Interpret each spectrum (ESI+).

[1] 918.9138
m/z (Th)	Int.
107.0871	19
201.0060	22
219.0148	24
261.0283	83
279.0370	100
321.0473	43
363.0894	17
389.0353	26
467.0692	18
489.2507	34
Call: No confident match or formula. RT 269 s.

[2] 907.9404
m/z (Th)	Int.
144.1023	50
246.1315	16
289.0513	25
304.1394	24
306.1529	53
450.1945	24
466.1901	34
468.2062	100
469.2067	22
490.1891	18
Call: Not annotated. RT 238 s.

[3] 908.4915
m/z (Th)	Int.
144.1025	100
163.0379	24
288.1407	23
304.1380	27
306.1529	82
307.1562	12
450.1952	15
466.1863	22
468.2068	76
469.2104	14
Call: Unknown. RT 245 s.

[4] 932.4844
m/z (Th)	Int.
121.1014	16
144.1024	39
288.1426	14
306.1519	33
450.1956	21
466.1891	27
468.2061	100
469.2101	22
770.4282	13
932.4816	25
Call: Mass differences fit C6H10O5 to 770.4282. Low-mass fragments fit 121.1014 C9H13+. RT 226 s.

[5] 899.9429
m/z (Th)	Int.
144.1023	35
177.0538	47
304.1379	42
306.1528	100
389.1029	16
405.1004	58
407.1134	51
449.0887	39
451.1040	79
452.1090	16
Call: Unassigned. RT 257 s.

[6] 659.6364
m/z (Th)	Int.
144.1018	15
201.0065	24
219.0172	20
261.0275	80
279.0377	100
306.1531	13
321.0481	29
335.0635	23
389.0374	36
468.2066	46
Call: No confident match or formula. RT 248 s.

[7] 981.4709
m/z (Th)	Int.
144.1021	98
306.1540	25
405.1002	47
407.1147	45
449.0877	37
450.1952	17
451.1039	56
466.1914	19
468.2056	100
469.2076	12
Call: No confident match or formula. RT 249 s.

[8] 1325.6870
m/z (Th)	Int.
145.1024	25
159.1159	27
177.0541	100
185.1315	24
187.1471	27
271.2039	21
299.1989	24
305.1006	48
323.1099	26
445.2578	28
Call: Low-mass fragments fit 145.1024 C11H13+. RT 250 s.

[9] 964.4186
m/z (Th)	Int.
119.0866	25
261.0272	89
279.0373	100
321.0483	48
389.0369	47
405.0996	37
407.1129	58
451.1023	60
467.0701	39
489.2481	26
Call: Low-mass fragments fit 119.0866 C9H11+. RT 272 s.

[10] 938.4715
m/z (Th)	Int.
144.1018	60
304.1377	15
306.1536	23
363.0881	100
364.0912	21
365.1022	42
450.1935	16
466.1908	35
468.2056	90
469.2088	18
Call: Unassigned. RT 245 s.

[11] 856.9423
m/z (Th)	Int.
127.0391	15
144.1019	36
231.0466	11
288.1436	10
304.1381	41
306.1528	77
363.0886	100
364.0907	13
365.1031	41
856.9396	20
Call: Not annotated. RT 252 s.

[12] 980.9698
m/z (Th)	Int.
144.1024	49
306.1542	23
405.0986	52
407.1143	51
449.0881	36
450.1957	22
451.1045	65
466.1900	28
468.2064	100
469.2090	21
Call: No confident match or formula. RT 248 s.

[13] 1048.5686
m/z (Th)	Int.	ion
107.0867	7	C8H11+
129.0559	17
144.1018	15	C7H14NO2+
147.0654	9	C6H11O4+
288.1423	13	C13H22NO6+
304.1388	38	C13H22NO7+
306.1538	100	C13H24NO7+
307.1566	15
594.3982	7	C33H56NO8+
1048.5681	27	C51H86NO21+ (precursor)
Call: Ion formula probably C51H86NO21+. (p = 0.66). RT 231 s.

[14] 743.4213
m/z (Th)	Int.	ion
129.0556	51	C6H9O3+
147.0656	37	C6H11O4+
149.1315	39	C11H17+
159.1161	32	C12H15+
161.1313	45
173.1320	44	C13H17+
201.1627	31	C15H21+
215.1784	36	C16H23+
239.0897	34	C12H15O5+
271.2402	100	C20H31+
Call: C38H63O14+; most likely C38H62O14 as [M+H]+. No structure assigned. Class: Prenol lipids. (p = 0.76). RT 234 s.

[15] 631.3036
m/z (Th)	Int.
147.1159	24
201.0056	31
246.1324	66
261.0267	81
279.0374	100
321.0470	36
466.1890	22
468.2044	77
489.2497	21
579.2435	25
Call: Unassigned. RT 244 s.

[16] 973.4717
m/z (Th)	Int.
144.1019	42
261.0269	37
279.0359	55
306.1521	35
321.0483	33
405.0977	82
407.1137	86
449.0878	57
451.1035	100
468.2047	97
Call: Unassigned. RT 260 s.

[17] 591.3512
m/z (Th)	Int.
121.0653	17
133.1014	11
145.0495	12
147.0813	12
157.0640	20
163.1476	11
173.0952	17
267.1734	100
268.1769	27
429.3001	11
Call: Mass differences fit C6H10O5 to 429.3001. Low-mass fragments fit 133.1014 C10H13+. RT 243 s.

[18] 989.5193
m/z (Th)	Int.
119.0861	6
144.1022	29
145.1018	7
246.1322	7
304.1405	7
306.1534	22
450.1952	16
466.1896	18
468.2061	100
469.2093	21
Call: Low-mass fragments fit 145.1018 C11H13+, 119.0861 C9H11+. RT 236 s.

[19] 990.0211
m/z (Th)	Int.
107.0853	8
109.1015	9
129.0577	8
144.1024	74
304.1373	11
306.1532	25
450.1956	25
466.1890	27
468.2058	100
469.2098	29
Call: Low-mass fragments fit 109.1015 C8H13+, 107.0853 C8H11+. RT 237 s.

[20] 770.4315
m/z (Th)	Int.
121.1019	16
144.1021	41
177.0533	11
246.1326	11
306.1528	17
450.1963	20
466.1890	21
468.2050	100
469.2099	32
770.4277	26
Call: Low-mass fragments fit 121.1019 C9H13+. RT 248 s.

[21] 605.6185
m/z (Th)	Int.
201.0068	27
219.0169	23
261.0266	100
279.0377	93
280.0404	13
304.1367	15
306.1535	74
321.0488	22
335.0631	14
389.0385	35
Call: No confident match or formula. RT 254 s.

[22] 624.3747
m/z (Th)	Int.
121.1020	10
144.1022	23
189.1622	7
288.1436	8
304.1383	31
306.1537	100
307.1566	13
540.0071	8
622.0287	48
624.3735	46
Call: Low-mass fragments fit 121.1020 C9H13+. RT 232 s.

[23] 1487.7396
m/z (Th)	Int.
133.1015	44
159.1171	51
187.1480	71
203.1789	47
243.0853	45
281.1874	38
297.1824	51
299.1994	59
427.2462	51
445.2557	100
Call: Low-mass fragments fit 159.1171 C12H15+, 133.1015 C10H13+. RT 252 s.

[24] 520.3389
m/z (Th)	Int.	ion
104.1087	20
125.0001	5	C2H6O4P+
166.0616	2
184.0735	100	C5H15NO4P+
185.0767	5
186.0772	2
258.1097	5	C8H21NO6P+
337.2714	5	C21H37O3+
502.3270	5	C26H49NO6P+ (H2O lost)
520.3401	21	C26H51NO7P+ (precursor)
Call: C26H51NO7P+; most likely C26H50NO7P as [M+H]+. No structure assigned. Class: Glycerophospholipids. (p = 0.98). RT 337 s.

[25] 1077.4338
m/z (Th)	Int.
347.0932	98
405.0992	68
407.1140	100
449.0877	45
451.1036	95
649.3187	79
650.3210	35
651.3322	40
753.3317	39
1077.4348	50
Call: Mass differences fit C12H20O10 to 753.3317. RT 228 s.

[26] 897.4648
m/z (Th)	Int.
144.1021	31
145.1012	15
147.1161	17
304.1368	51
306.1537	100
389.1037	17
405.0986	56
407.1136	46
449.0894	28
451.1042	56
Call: Low-mass fragments fit 145.1012 C11H13+. RT 256 s.

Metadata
Sample origin: Capsicum annuum
Acquired on: maXis
Preparation in this study: Tissue extracted in 2:2:1 ethyl acetate:methanol:water with bead beating, dried, resuspended in 9:1 methanol:water; C18 Kinetex UHPLC, water/acetonitrile formic acid gradient, Bruker maXis QTOF ESI positive DDA.
This injection: method: maXis QTOF, C18, positive mode; material: fruit
Data set: 3D Nightshade MaXis
